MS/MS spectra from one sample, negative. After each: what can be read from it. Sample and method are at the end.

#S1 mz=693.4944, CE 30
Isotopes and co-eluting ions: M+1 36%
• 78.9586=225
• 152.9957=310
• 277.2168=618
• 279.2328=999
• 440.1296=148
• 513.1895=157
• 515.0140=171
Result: Best ion formula, uncertain: C38H70NaO9-. Another ion of the same compound would help confirm this. Estimated probability 0.70. Retention 9.4 min.
Fragment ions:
- m/z 277.2168 C18H29O2-
- m/z 279.2328 C18H31O2-

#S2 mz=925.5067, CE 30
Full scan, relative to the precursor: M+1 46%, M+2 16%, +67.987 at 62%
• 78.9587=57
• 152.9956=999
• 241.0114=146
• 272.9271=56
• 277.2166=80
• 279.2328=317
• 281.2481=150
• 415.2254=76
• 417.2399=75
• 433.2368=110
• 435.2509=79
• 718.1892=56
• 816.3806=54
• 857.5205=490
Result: [M-H]- of C45H82O15P2; probably DLCL 36:4, CCCCCC=CC=CCCCCCCCCC(=O)OCC(O)COP(=O)(O)OCC(O)COP(=O)(O)OCC(O)COC(=O)CCCCCCCCC=CC=CCCCCC or a near isomer. The selected precursor is its M+2 isotope peak. Estimated probability 0.76. Retention 9.4 min.

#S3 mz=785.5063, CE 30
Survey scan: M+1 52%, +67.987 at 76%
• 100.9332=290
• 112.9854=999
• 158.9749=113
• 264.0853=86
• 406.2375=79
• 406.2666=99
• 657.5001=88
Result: Best ion formula, uncertain: C39H75N2NaO10P-. Another ion of the same compound would help confirm this. Estimated probability 0.74. Retention 9.5 min.
Fragment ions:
- m/z 112.9854 C2H2NaO4-

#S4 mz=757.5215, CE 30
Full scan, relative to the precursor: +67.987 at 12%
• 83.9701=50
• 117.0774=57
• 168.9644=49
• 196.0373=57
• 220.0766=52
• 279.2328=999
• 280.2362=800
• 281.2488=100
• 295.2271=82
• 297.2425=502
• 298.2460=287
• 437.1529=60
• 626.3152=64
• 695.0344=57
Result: [M-H]- of C41H76NO9P; a weak lead is CCCCCC=CCC=CCCCCCCCC(=O)OC(COC(=O)CCCCCCC)COP(=O)(O)OCCNC(=O)CCCCCCCCC or something close to it. Class: Glycerophospholipids. The selected precursor is its M+1 isotope peak. Estimated probability 0.52. Retention 9.3 min.

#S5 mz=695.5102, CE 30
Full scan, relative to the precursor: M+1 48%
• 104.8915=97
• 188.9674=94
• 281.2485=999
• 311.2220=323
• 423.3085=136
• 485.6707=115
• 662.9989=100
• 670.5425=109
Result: Tentative formulas, best first: C40H71O9- 0.66. Assuming C40H71O9-: fragment formulas: 311.2220 C18H31O4-, 281.2485 C18H33O2-. Retention 9.5 min.

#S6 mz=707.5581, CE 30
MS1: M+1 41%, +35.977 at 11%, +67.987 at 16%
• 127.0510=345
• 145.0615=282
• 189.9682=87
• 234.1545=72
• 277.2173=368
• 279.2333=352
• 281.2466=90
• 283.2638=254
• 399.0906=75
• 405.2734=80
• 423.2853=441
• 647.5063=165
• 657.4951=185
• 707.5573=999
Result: Best ion formula, uncertain: C41H75N2O7-. Estimated probability 0.73. Retention 9.5 min.
Fragment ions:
- m/z 127.0510 C5H7N2O2-
- m/z 145.0615 C5H9N2O3-
- m/z 277.2173 C18H29O2-
- m/z 279.2333 C18H31O2-
- m/z 283.2638 C18H35O2-
- m/z 423.2853 C23H39N2O5-
- m/z 657.4951 C40H67NO6-•
- m/z 707.5573 precursor

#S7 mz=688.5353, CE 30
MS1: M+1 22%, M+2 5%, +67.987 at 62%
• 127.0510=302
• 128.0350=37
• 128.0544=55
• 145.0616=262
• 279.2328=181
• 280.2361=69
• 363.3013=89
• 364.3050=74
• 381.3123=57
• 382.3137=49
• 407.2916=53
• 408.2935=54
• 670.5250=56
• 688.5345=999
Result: C41H71N2O6-; most likely C41H72N2O6 as [M-H]-. No structure assigned. Class: Carboxylic acids and derivatives. The selected precursor is its M+1 isotope peak. Estimated probability 0.89. Retention 9.5 min.

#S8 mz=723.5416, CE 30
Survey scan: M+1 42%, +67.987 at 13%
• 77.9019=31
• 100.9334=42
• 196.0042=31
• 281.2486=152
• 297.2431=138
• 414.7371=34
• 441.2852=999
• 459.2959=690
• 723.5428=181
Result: C42H75O9-; most likely C42H76O9 as [M-H]-. No structure assigned. Estimated probability 0.85. Retention 9.2 min.
Chance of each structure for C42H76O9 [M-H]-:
- CCCCCCCCC=CCCCCCCCC(=O)OCC1OC(OCCCCCCCCC=CCCCCCCCC(=O)O)C(O)C(O)C1O (in silico) (7%)
- CCCCCCCCC=CCCCCCCCC(=O)OCC1OC(OC(C)CCCCCCC=CCCCCCCCC(=O)O)C(O)C(O)C1O (in silico) (4%)
- something else (89%)
Fragment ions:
- m/z 281.2486 C18H33O2-
- m/z 297.2431 C18H33O3-
- m/z 441.2852 C24H41O7-
- m/z 459.2959 C24H43O8-
- m/z 723.5428 precursor

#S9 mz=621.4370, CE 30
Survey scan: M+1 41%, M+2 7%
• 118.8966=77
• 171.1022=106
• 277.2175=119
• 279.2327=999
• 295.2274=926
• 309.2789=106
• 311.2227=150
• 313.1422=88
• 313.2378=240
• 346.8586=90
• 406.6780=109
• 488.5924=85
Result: Composition C36H61O8-; not identified further. A better scan would help confirm this. Estimated probability 0.90. Retention 9.4 min.
Chance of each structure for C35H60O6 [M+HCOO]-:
- Daucosterol, CCC(CCC(C)C1CCC2C3CC=C4CC(OC5OC(CO)C(O)C(O)C5O)CCC4(C)C3CCC12C)C(C)C (31%)
- something else (69%)
Fragment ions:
- m/z 171.1022 C9H15O3-
- m/z 277.2175 C18H29O2-
- m/z 279.2327 C18H31O2-
- m/z 295.2274 C18H31O3-
- m/z 309.2789 C20H37O2-
- m/z 311.2227 C18H31O4-
- m/z 313.2378 C18H33O4-

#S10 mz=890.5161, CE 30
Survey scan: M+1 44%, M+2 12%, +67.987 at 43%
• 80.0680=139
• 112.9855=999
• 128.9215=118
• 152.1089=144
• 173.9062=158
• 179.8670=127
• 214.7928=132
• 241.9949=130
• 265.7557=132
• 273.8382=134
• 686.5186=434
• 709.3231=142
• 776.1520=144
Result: Best ion formula, uncertain: C46H78NNaO12P-. Another ion of the same compound would help confirm this. Estimated probability 0.87. Retention 9.3 min.
Fragment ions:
- m/z 112.9855 C2H2NaO4-
- m/z 152.1089 C9H14NO-
- m/z 709.3231 C33H53NNaO12P-•

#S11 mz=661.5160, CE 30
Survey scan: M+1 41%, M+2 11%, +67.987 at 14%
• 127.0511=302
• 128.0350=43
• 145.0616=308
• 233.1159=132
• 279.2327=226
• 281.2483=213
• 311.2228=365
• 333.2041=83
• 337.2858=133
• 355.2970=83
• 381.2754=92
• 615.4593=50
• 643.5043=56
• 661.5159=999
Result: Best ion formula, uncertain: C39H69N2O6-. Estimated probability 0.58. Retention 9.2 min.
Chance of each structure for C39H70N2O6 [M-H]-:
- CCCCCC=CCC=CCCCCCCCC(=O)OC(CCCCCCCC)CCCCCCC(=O)NC(CCC(N)=O)C(=O)O (in silico) (9%)
- CCCCCC=CCC=CCCCCCCCC(=O)OC(CCCCCCC)CCCCCCCC(=O)NC(CCC(N)=O)C(=O)O (in silico) (3%)
- something else (88%)
Fragment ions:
- m/z 127.0511 C5H7N2O2-
- m/z 128.0350 C5H6NO3-
- m/z 145.0616 C5H9N2O3-
- m/z 279.2327 C18H31O2-
- m/z 281.2483 C18H33O2-
- m/z 311.2228 C18H31O4-
- m/z 333.2041 C15H29N2O6-
- m/z 337.2858 C20H37N2O2-
- m/z 355.2970 C20H39N2O3-
- m/z 381.2754 C21H37N2O4-
- m/z 615.4593 C38H63O6- (loss of CH6N2)
- m/z 643.5043 C39H67N2O5- (loss of H2O)
- m/z 661.5159 precursor

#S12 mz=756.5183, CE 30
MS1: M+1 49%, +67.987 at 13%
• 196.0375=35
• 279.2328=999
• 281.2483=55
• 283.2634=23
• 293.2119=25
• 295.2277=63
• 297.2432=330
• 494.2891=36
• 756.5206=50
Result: C41H75NO9P-; most likely C41H76NO9P as [M-H]-. No structure assigned. Class: Glycerophospholipids. Estimated probability 0.96. Retention 9.2 min.
Fragment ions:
- m/z 279.2328 C18H31O2-
- m/z 281.2483 C18H33O2-
- m/z 295.2277 C18H31O3-
- m/z 297.2432 C18H33O3-
- m/z 756.5206 precursor

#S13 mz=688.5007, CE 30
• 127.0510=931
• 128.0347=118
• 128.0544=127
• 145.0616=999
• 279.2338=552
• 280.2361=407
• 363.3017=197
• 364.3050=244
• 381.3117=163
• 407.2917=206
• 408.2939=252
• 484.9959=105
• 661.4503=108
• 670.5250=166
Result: Not annotated. The spectrum may be mixed. Retention 9.5 min.

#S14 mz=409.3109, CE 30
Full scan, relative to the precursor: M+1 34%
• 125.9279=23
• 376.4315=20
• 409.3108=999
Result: Best ion formula, uncertain: C28H41O2-. A better scan would help confirm this. Retention 9.3 min.

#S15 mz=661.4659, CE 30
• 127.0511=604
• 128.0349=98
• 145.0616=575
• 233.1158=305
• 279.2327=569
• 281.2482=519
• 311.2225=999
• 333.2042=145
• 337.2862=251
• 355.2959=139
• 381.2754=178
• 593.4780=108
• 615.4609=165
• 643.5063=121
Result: Best ion formula, uncertain: C37H66NaO8-. Another ion of the same compound would help confirm this. Estimated probability 0.77. The spectrum may be mixed. Retention 9.3 min.
Fragment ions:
- m/z 233.1158 C12H18NaO3-
- m/z 279.2327 C18H31O2-
- m/z 281.2482 C18H33O2-
- m/z 311.2225 C18H31O4-
- m/z 333.2042 C18H30NaO4-
- m/z 355.2959 C23H40NaO-
- m/z 381.2754 C24H38NaO2-
- m/z 615.4609 C36H64NaO6- (loss of CH2O2)

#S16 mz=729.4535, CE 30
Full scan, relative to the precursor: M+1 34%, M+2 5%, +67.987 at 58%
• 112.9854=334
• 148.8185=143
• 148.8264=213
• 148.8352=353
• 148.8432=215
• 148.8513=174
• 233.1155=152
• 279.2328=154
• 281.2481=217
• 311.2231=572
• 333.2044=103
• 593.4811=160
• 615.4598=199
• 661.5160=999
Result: Not annotated. Retention 9.2 min.

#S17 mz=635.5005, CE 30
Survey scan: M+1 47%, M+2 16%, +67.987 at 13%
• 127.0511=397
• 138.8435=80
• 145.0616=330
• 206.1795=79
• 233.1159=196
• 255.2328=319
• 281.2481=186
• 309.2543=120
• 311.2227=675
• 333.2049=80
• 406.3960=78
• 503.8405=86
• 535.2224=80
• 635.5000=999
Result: C37H67N2O6-; most likely C37H68N2O6 as [M-H]-. No structure assigned. Class: Carboxylic acids and derivatives. Estimated probability 0.84. Retention 9.3 min.
Fragment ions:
- m/z 127.0511 C5H7N2O2-
- m/z 145.0616 C5H9N2O3-
- m/z 206.1795 C13H22N2-•
- m/z 255.2328 C16H31O2-
- m/z 281.2481 C18H33O2-
- m/z 309.2543 C18H33N2O2-
- m/z 311.2227 C18H31O4-
- m/z 635.5000 precursor

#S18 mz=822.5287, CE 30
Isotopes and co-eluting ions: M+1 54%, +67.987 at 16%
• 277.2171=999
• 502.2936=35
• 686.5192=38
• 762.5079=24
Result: A weak lead: PC 36:6, C44H76NO8P, [M+HCOO]-. Estimated probability 0.54. Retention 9.2 min.
Fragment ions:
- m/z 277.2171 C18H29O2-

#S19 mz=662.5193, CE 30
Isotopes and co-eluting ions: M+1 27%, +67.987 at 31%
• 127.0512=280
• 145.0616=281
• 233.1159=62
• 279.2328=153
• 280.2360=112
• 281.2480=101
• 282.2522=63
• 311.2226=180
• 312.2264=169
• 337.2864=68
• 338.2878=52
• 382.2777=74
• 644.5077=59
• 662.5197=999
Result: Precursor loses H2O to 644.5077. Retention 9.2 min.

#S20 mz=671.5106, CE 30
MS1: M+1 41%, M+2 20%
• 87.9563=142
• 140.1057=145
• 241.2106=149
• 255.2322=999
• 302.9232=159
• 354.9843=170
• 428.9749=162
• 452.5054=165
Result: Best ion formula, uncertain: C38H71O9-. A better scan would help confirm this. Retention 9.3 min.

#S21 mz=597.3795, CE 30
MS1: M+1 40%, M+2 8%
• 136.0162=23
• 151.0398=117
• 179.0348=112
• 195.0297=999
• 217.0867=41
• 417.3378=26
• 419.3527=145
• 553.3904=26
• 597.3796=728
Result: C36H53O7-; most likely C35H52O5 as [M+HCOO]-. No structure assigned. Another ion of the same compound would help confirm this. Estimated probability 0.80. Retention 9.6 min.
Fragment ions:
- m/z 151.0398 C8H7O3-
- m/z 179.0348 C9H7O4-
- m/z 195.0297 C9H7O5-
- m/z 217.0867 C13H13O3-
- m/z 419.3527 C27H47O3-
- m/z 597.3796 precursor

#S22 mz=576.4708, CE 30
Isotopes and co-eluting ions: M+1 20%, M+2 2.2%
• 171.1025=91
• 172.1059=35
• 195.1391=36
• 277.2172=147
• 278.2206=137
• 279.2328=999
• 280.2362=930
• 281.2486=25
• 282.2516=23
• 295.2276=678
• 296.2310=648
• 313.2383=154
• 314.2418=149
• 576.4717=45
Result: Composition C36H63O5-; not identified further. Class: Fatty Acyls. The selected precursor is its M+1 isotope peak. Estimated probability 0.98. Retention 9.5 min.

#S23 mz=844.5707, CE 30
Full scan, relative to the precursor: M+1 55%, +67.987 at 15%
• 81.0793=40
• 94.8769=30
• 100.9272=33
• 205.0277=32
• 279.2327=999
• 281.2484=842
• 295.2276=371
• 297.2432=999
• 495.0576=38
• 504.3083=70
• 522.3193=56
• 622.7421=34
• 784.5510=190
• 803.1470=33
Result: Probably PC 36:3;O, C44H82NO9P, as [M+HCOO]-. Estimated probability 0.87. Retention 9.4 min.
Fragment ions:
- m/z 279.2327 C18H31O2-
- m/z 281.2484 C18H33O2-
- m/z 295.2276 C18H31O3-
- m/z 297.2432 C18H33O3-
- m/z 504.3083 C25H47NO7P-
- m/z 522.3193 C25H49NO8P-
- m/z 784.5510 C43H79NO9P- (loss of C2H4O2)

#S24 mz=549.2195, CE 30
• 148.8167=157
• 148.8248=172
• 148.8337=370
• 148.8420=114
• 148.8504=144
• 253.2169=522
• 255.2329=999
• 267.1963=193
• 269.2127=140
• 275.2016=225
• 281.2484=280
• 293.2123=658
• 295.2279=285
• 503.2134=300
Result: Precursor loses CH2O2 to 503.2134. Tentative formulas, best first: C24H37O14- 0.72. Assuming C24H37O14-: assigned ions: 503.2134 C23H35O12-, 295.2279 C18H31O3-, 293.2123 C18H29O3-, 281.2484 C18H33O2-, 275.2016 C18H27O2-, 269.2127 C16H29O3-, 267.1963 C16H27O3-, 255.2329 C16H31O2-, 253.2169 C16H29O2-. The spectrum may be mixed. Retention 9.5 min.

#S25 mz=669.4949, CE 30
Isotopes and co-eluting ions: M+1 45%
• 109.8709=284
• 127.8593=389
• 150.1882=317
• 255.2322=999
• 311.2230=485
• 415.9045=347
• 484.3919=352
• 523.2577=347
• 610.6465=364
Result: Best ion formula, uncertain: C38H69O9-. A better scan would help confirm this. Some main peaks are unassigned, so the spectrum may be mixed. Retention 9.3 min.

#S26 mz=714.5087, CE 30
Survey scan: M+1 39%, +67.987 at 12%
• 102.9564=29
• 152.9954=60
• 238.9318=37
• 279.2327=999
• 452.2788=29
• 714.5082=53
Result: C39H73NO8P-; most likely C39H74NO8P as [M-H]-. No structure assigned. Class: Glycerophospholipids. Estimated probability 0.98. Retention 9.4 min.
Chance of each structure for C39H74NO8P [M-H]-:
- CCCCCC=CCC=CCCCCCCCC(=O)OCC(O)COP(=O)(O)OCCNC(=O)CCCCCCCCCCCCCCC (20%)
- something else (80%)
Fragment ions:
- m/z 152.9954 C3H6O5P-
- m/z 279.2327 C18H31O2-
- m/z 714.5082 precursor

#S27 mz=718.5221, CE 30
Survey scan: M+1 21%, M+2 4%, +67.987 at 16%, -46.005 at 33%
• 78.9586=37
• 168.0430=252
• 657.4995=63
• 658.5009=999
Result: Composition C38H74N2O8P-; not identified further. The selected precursor is its M+1 isotope peak. Retention 9.5 min.

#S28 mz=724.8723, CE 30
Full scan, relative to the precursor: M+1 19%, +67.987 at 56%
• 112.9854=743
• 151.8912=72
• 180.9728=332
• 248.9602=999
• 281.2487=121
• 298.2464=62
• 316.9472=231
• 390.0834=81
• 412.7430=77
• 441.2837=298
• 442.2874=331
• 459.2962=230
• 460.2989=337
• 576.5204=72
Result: Likely salt cluster ion: C11H7O18F6Na8-. Estimated probability 0.85. Retention 9.2 min.

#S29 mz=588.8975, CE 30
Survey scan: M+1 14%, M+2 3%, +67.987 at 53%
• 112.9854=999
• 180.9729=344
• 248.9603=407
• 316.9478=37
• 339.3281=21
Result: Likely inorganic or metal-containing ion. Estimated probability 0.80. Retention 9.3 min.

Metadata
Source: Helicoverpa armigera
Mass spectrometer: Thermo Fusion Tribrid Orbitrap
Study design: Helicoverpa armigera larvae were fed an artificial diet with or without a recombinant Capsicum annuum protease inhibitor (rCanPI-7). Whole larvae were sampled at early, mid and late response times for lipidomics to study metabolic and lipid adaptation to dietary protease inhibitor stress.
Preparation in this study: Lipids extracted from whole larvae with MTBE/methanol/water (Matyash); reversed-phase UPLC, Orbitrap Fusion Tribrid, ESI positive and negative modes, MS1 120,000 resolution, data-dependent MS/MS.
This injection: time: early response (0.5-6 h); material: whole larvae; treatment: artificial diet (control); method: negative mode; medium: artificial diet
Study: Metabolic and Lipidomic Trade-offs in Helicoverpa armigera: Dynamics Under Plant Protease Inhibitor-Induced Stress
